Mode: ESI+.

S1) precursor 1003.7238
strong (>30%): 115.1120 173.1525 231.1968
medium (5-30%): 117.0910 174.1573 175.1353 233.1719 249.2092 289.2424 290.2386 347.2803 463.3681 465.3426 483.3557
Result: No formula scored well. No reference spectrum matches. It comes off at 8.4 min.

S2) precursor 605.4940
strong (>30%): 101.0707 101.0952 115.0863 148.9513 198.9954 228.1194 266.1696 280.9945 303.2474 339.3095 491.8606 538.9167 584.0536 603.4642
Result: By mass alone: 115.0863 C5H11N2O+, 101.0707 C4H9N2O+. No formula scored well. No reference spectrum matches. It comes off at 9.2 min.

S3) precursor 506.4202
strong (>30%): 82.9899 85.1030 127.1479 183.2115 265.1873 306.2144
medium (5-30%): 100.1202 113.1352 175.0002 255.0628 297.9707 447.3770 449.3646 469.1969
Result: By mass alone: 127.1479 C9H19+, 85.1030 C6H13+. No formula scored well. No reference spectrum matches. It comes off at 9.6 min.

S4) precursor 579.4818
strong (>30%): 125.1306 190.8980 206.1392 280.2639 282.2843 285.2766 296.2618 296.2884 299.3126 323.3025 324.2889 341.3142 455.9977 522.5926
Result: By mass alone: 125.1306 C9H17+. No formula scored well. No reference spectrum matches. It comes off at 9.1 min.

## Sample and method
Organism: Homo sapiens
Acquired on: maXis
Preparation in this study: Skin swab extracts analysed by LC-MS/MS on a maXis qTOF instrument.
Material: skin swab extract
Dataset: skin swabs
Tags: skin swabs, lesions
